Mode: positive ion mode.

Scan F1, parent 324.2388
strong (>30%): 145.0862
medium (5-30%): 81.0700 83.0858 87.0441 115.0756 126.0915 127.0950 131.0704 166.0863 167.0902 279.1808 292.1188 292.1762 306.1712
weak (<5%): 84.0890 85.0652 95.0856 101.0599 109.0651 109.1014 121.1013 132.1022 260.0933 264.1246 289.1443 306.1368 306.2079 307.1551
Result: Tentative composition C15H34NO6+. It comes off at 349 s.
Assigned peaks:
m/z 81.0700 C6H9+
m/z 83.0858 C6H11+
m/z 87.0441 C4H7O2+
m/z 95.0856 C7H11+
m/z 115.0756 C6H11O2+
m/z 131.0704 C6H11O3+
m/z 145.0862 C7H13O3+
m/z 166.0863 C9H12NO2+
m/z 279.1808 C13H27O6+ loss of C2H7N

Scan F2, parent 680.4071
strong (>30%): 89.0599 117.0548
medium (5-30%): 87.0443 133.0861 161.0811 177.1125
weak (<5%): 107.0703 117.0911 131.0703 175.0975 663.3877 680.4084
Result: Tentatively COC(=O)COCCOCCOCCOCCOCCOCCOCCOCCOCCOCCOCCOCCOCCO (C29H58O16, [M+NH4]+). Class: Carboxylic acids and derivatives. It comes off at 322 s.
Candidates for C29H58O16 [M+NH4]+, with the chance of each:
COC(=O)COCCOCCOCCOCCOCCOCCOCCOCCOCCOCCOCCOCCOCCO, p=0.69
O=C(O)CCOCCOCCOCCOCCOCCOCCOCCOCCOCCOCCOCCOCCOCCO, p=0.03
other, p=0.28
Assigned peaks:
m/z 87.0443 C4H7O2+
m/z 89.0599 C4H9O2+
m/z 117.0548 C5H9O3+
m/z 133.0861 C6H13O3+
m/z 161.0811 C7H13O4+
m/z 177.1125 C8H17O4+
m/z 680.4084 C29H62NO16+ precursor

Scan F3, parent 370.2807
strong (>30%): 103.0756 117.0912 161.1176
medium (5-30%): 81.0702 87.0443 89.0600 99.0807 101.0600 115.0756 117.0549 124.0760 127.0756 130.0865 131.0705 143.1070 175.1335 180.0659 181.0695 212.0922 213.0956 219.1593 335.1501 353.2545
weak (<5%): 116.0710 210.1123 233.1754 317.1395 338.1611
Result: C17H40NO7+; most likely C17H36O7 as [M+NH4]+. No structure assigned. It comes off at 339 s.
Assigned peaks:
m/z 81.0702 C6H9+
m/z 87.0443 C4H7O2+
m/z 89.0600 C4H9O2+
m/z 99.0807 C6H11O+
m/z 101.0600 C5H9O2+
m/z 103.0756 C5H11O2+
m/z 115.0756 C6H11O2+
m/z 117.0549 C5H9O3+
m/z 117.0912 C6H13O2+
m/z 127.0756 C7H11O2+
m/z 131.0705 C6H11O3+
m/z 143.1070 C8H15O2+
m/z 161.1176 C8H17O3+
m/z 175.1335 C9H19O3+
m/z 353.2545 C17H37O7+ loss of NH3

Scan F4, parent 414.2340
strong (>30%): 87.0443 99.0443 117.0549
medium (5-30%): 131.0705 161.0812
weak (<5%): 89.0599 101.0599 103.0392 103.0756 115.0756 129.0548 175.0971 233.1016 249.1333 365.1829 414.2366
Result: [M+NH4]+ of C17H32O10; a weak lead is COC(=O)CCOCCOCCOCCOCCOCCOCC(=O)OC or something close to it. Class: Carboxylic acids and derivatives. It comes off at 324 s.
Candidates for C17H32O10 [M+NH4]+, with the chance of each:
COC(=O)CCOCCOCCOCCOCCOCCOCCC(=O)O, p=0.22
COC(=O)CCOCCOCCOCCOCCOCCOCC(=O)OC, p=0.10
other, p=0.68
Assigned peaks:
m/z 87.0443 C4H7O2+
m/z 99.0443 C5H7O2+
m/z 117.0549 C5H9O3+
m/z 131.0705 C6H11O3+
m/z 161.0812 C7H13O4+
m/z 175.0971 C8H15O4+
m/z 414.2366 C17H36NO10+ precursor

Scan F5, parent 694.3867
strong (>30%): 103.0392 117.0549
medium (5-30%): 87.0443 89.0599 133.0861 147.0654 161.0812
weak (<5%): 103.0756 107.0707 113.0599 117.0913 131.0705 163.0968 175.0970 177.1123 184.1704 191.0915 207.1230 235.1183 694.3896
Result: Tentatively COC(=O)COCCOCCOCCOCCOCCOCCOCCOCCOCCOCCOCCOCCOCC(=O)O (C29H56O17, [M+NH4]+). Class: Carboxylic acids and derivatives. It comes off at 329 s.
Candidates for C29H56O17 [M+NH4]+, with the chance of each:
COC(=O)COCCOCCOCCOCCOCCOCCOCCOCCOCCOCCOCCOCCOCC(=O)O, p=0.62
other, p=0.38
Assigned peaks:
m/z 87.0443 C4H7O2+
m/z 89.0599 C4H9O2+
m/z 103.0392 C4H7O3+
m/z 103.0756 C5H11O2+
m/z 117.0549 C5H9O3+
m/z 133.0861 C6H13O3+
m/z 147.0654 C6H11O4+
m/z 161.0812 C7H13O4+
m/z 694.3896 C29H60NO17+ precursor

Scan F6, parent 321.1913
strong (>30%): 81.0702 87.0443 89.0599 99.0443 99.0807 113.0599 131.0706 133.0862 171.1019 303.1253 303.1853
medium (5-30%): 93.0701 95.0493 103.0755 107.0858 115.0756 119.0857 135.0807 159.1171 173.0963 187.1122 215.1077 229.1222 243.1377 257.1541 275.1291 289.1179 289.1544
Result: C15H29O7+; most likely C15H28O7 as [M+H]+. No structure assigned. It comes off at 340 s.
Assigned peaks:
m/z 81.0702 C6H9+
m/z 87.0443 C4H7O2+
m/z 89.0599 C4H9O2+
m/z 93.0701 C7H9+
m/z 95.0493 C6H7O+
m/z 99.0443 C5H7O2+
m/z 99.0807 C6H11O+
m/z 103.0755 C5H11O2+
m/z 107.0858 C8H11+
m/z 113.0599 C6H9O2+
m/z 115.0756 C6H11O2+
m/z 119.0857 C9H11+
m/z 131.0706 C6H11O3+
m/z 133.0862 C6H13O3+
m/z 135.0807 C9H11O+
m/z 159.1171 C12H15+
m/z 171.1019 C9H15O3+
m/z 173.0963 C12H13O+
m/z 187.1122 C13H15O+

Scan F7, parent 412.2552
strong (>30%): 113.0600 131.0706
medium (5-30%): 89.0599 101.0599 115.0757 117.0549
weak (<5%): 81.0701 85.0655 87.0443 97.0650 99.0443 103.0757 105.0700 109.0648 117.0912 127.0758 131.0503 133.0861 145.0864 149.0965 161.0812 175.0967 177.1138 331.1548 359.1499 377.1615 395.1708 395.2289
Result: C18H38NO9+; most likely C18H34O9 as [M+NH4]+. No structure assigned. It comes off at 344 s.
Candidates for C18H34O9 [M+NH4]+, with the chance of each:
C=COCCOCCOCCOCCOCCOCCOCCC(=O)OC, p=0.07
C=CCOCCOCCOCCOCCOCCOCCOCC(=O)OC, p=0.06
other, p=0.87
Assigned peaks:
m/z 89.0599 C4H9O2+
m/z 101.0599 C5H9O2+
m/z 113.0600 C6H9O2+
m/z 115.0757 C6H11O2+
m/z 117.0549 C5H9O3+
m/z 131.0706 C6H11O3+
m/z 145.0864 C7H13O3+

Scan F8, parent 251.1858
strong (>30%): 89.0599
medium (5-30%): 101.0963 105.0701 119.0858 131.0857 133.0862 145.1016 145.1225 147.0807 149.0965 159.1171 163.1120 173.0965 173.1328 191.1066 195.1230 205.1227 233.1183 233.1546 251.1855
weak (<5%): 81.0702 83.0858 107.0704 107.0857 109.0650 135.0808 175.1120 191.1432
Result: [M+H]+ of C12H26O5; a weak lead is Tetraethyleneglycol monobutyl ether, CCCCOCCOCCOCCOCCO or something close to it. A better scan would help confirm this. It comes off at 341 s.
Candidates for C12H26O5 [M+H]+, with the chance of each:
Tetraethyleneglycol monobutyl ether, CCCCOCCOCCOCCOCCO, p=0.17
other, p=0.83
Assigned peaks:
m/z 81.0702 C6H9+
m/z 83.0858 C6H11+
m/z 89.0599 C4H9O2+
m/z 101.0963 C6H13O+
m/z 105.0701 C8H9+
m/z 107.0704 C4H11O3+
m/z 107.0857 C8H11+
m/z 109.0650 C7H9O+
m/z 119.0858 C9H11+
m/z 131.0857 C10H11+
m/z 133.0862 C6H13O3+
m/z 135.0808 C9H11O+
m/z 145.1225 C8H17O2+
m/z 149.0965 C10H13O+
m/z 163.1120 C11H15O+ loss of CH12O4
m/z 195.1230 C8H19O5+ loss of C4H8
m/z 251.1855 C12H27O5+ precursor

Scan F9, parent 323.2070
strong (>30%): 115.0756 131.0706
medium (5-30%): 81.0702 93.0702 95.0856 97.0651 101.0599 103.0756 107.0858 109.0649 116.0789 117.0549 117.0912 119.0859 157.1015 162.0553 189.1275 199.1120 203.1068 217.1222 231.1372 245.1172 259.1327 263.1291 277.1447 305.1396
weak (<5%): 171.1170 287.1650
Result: C15H31O7+; most likely C15H30O7 as [M+H]+. No structure assigned. It comes off at 338 s.
Assigned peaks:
m/z 81.0702 C6H9+
m/z 93.0702 C7H9+
m/z 95.0856 C7H11+
m/z 97.0651 C6H9O+
m/z 101.0599 C5H9O2+
m/z 103.0756 C5H11O2+
m/z 107.0858 C8H11+
m/z 109.0649 C7H9O+
m/z 115.0756 C6H11O2+
m/z 117.0549 C5H9O3+
m/z 117.0912 C6H13O2+
m/z 119.0859 C9H11+
m/z 131.0706 C6H11O3+
m/z 157.1015 C12H13+
m/z 171.1170 C13H15+
m/z 189.1275 C13H17O+

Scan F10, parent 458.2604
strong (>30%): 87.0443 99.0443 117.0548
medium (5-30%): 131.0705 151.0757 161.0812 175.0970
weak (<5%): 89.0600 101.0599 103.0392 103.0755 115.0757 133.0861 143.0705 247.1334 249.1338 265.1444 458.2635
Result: [M+NH4]+ of C19H36O11; a weak lead is COC(=O)CCOCCOCCOCCOCCOCCOCCOCC(=O)OC or something close to it. Class: Carboxylic acids and derivatives. It comes off at 335 s.
Candidates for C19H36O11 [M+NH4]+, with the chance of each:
COC(=O)CCOCCOCCOCCOCCOCCOCCOCC(=O)OC, p=0.15
COC(=O)CCOCCOCCOCCOCCOCCOCCOCCC(=O)O, p=0.07
other, p=0.78
Assigned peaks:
m/z 87.0443 C4H7O2+
m/z 99.0443 C5H7O2+
m/z 117.0548 C5H9O3+
m/z 131.0705 C6H11O3+
m/z 151.0757 C9H11O2+
m/z 161.0812 C7H13O4+
m/z 175.0970 C8H15O4+
m/z 458.2635 C19H40NO11+ precursor

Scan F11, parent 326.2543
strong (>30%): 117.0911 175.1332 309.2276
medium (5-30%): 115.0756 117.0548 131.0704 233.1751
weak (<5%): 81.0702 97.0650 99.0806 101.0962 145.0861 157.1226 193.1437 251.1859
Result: [M+NH4]+ of C15H32O6; a weak lead is PPG (5), CC(O)COC(C)COC(C)COC(C)COC(C)CO or something close to it. Class: Organooxygen compounds. It comes off at 323 s.
Candidates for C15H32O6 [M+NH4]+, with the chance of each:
PPG (5), CC(O)COC(C)COC(C)COC(C)COC(C)CO, p=0.33
OCCCOCCCOCCCOCCCOCCCO, p=0.22
CC(O)COCC(C)OCC(C)OCC(C)OCC(C)O (in silico), p=0.06
CC(O)COC(C)COCC(C)OCC(C)OCC(C)O, p=0.04
CC(O)COCC(C)OC(C)COCC(C)OC(C)CO, p=0.03
other, p=0.32
Assigned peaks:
m/z 99.0806 C6H11O+
m/z 115.0756 C6H11O2+
m/z 117.0548 C5H9O3+
m/z 117.0911 C6H13O2+
m/z 131.0704 C6H11O3+
m/z 175.1332 C9H19O3+
m/z 193.1437 C9H21O4+
m/z 233.1751 C12H25O4+ loss of C3H11NO2
m/z 309.2276 C15H33O6+ loss of NH3

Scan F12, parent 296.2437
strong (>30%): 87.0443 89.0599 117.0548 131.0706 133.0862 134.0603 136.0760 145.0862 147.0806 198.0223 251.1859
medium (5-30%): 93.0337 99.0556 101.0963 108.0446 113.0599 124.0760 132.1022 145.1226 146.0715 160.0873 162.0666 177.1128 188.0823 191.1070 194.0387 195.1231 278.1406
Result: Tentative composition C14H34NO5+. A better scan would help confirm this. It comes off at 336 s.
Assigned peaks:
m/z 87.0443 C4H7O2+
m/z 89.0599 C4H9O2+
m/z 93.0337 C6H5O+
m/z 101.0963 C6H13O+
m/z 113.0599 C6H9O2+
m/z 117.0548 C5H9O3+
m/z 131.0706 C6H11O3+
m/z 133.0862 C6H13O3+
m/z 145.0862 C7H13O3+
m/z 145.1226 C8H17O2+
m/z 195.1231 C8H19O5+
m/z 251.1859 C12H27O5+ loss of C2H7N

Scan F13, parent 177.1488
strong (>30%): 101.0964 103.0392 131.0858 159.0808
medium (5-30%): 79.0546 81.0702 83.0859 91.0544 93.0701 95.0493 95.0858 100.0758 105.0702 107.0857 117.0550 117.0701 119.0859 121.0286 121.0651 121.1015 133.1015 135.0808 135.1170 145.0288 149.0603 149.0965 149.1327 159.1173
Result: C9H21O3+; most likely C9H20O3 as [M+H]+. No structure assigned. It comes off at 331 s.

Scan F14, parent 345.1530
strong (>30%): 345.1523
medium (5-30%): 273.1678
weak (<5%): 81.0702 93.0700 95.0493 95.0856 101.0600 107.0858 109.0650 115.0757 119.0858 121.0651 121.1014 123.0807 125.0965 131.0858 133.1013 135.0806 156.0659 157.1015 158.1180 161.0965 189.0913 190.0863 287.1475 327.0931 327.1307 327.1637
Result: C14H26NaO8+; most likely C14H26O8 as [M+Na]+. No structure assigned. This ion alone may not settle the call. It comes off at 334 s.
Assigned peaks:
m/z 81.0702 C6H9+
m/z 93.0700 C7H9+
m/z 95.0856 C7H11+
m/z 107.0858 C8H11+
m/z 109.0650 C7H9O+
m/z 115.0757 C6H11O2+
m/z 119.0858 C9H11+
m/z 121.0651 C8H9O+
m/z 121.1014 C9H13+
m/z 123.0807 C8H11O+
m/z 125.0965 C8H13O+
m/z 131.0858 C10H11+
m/z 133.1013 C10H13+
m/z 273.1678 C12H26NaO5+ loss of C2O3
m/z 287.1475 C12H24NaO6+ loss of C2H2O2
m/z 345.1523 C14H26NaO8+ precursor

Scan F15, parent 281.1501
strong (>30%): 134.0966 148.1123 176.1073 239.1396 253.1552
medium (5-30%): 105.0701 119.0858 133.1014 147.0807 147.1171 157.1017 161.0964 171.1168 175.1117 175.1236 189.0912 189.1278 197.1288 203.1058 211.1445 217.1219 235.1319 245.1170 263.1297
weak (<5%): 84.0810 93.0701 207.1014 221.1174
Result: Composition C14H21N2O4+; not identified further. A better scan would help confirm this. It comes off at 328 s.
Candidates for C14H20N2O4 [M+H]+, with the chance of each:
CC(=O)NC(CCCCn1c(C)ccc1C=O)C(=O)O (in silico), p=0.12
CC(=O)NC1C=CC(CCC(NC(C)=O)C(=O)O)C=C1, p=0.08
CC(=O)NC(CCCCn1cccc1C(C)=O)C(=O)O (in silico), p=0.04
other, p=0.76
Assigned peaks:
m/z 84.0810 C5H10N+
m/z 93.0701 C7H9+
m/z 105.0701 C8H9+
m/z 119.0858 C9H11+
m/z 133.1014 C10H13+
m/z 134.0966 C9H12N+
m/z 147.0807 C10H11O+
m/z 147.1171 C11H15+
m/z 148.1123 C10H14N+
m/z 157.1017 C12H13+
m/z 161.0964 C11H13O+
m/z 171.1168 C13H15+
m/z 175.1117 C12H15O+
m/z 175.1236 C11H15N2+
m/z 176.1073 C11H14NO+
m/z 189.0912 C12H13O2+ loss of C2H8N2O2
m/z 189.1278 C13H17O+ loss of CH4N2O3
m/z 197.1288 C10H17N2O2+ loss of C4H4O2
m/z 207.1014 C12H15O3+ loss of C2H6N2O
m/z 211.1445 C11H19N2O2+ loss of C3H2O2
m/z 221.1174 C13H17O3+ loss of CH4N2O
m/z 239.1396 C12H19N2O3+ loss of C2H2O
m/z 253.1552 C13H21N2O3+ loss of CO

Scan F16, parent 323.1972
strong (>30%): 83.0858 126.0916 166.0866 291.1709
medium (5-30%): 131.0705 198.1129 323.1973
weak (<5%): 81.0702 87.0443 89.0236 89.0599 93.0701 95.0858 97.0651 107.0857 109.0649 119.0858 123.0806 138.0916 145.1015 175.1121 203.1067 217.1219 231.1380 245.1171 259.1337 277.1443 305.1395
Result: Composition C17H27N2O4+; not identified further. A better scan would help confirm this. It comes off at 347 s.
Assigned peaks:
m/z 83.0858 C6H11+
m/z 126.0916 C7H12NO+
m/z 131.0705 C6H11O3+
m/z 138.0916 C8H12NO+
m/z 166.0866 C9H12NO2+
m/z 198.1129 C10H16NO3+
m/z 291.1709 C16H23N2O3+ loss of CH4O
m/z 323.1973 C17H27N2O4+ precursor

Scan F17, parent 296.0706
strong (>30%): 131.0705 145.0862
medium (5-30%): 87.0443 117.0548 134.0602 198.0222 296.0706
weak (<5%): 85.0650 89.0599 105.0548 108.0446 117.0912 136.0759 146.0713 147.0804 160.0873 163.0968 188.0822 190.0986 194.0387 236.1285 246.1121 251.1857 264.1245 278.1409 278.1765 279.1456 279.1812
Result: [M+H]+ of C12H13N3O4S, probably Acetyl-sulfamethoxazole, CC(=O)Nc1ccc(S(=O)(=O)Nc2cc(C)on2)cc1. It comes off at 339 s.
Candidates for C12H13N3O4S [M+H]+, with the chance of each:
Acetyl-sulfamethoxazole, CC(=O)Nc1ccc(S(=O)(=O)Nc2cc(C)on2)cc1, p=0.79
other, p=0.21
Assigned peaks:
m/z 87.0443 C4H7O2+
m/z 117.0548 C5H9O3+
m/z 131.0705 C6H11O3+
m/z 134.0602 C8H8NO+ from *c1ccc(NC(C)=O)cc1
m/z 136.0759 C8H10NO+ from *c1ccc(NC(C)=O)cc1
m/z 198.0222 C8H8NO3S+ from *S(=O)(=O)c1ccc(NC(C)=O)cc1
m/z 296.0706 C12H14N3O4S+ precursor

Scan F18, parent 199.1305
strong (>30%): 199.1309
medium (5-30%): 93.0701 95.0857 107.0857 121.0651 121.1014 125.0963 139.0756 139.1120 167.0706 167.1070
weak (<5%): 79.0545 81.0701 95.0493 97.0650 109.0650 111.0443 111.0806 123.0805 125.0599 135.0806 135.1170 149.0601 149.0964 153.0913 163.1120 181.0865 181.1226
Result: Composition C9H20NaO3+; not identified further. This ion alone may not settle the call. It comes off at 330 s.

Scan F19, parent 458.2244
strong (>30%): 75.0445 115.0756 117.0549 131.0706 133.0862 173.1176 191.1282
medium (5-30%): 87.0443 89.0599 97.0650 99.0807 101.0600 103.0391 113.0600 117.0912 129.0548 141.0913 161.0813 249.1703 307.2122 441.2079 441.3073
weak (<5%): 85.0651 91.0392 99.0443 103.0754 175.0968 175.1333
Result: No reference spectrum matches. Ranked ion formulas (unconfirmed): C18H36NO12+ 0.52. The first would be C18H32O12 as [M+NH4]+. If C18H36NO12+: fragments: 307.2122 C15H31O6+, 249.1703 C12H25O5+, 191.1282 C9H19O4+, 175.1333 C9H19O3+, 175.0968 C8H15O4+, 173.1176 C9H17O3+, 161.0813 C7H13O4+, 141.0913 C8H13O2+, 133.0862 C6H13O3+, 131.0706 C6H11O3+, 129.0548 C6H9O3+, 117.0912 C6H13O2+, 117.0549 C5H9O3+, 115.0756 C6H11O2+, 113.0600 C6H9O2+, 103.0754 C5H11O2+, 103.0391 C4H7O3+, 101.0600 C5H9O2+, 99.0807 C6H11O+, 97.0650 C6H9O+, 91.0392 C3H7O3+, 89.0599 C4H9O2+, 87.0443 C4H7O2+, 75.0445 C3H7O2+. It comes off at 343 s.

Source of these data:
Source given for the study: environmental samples
Mass spectrometer: Q Exactive
Study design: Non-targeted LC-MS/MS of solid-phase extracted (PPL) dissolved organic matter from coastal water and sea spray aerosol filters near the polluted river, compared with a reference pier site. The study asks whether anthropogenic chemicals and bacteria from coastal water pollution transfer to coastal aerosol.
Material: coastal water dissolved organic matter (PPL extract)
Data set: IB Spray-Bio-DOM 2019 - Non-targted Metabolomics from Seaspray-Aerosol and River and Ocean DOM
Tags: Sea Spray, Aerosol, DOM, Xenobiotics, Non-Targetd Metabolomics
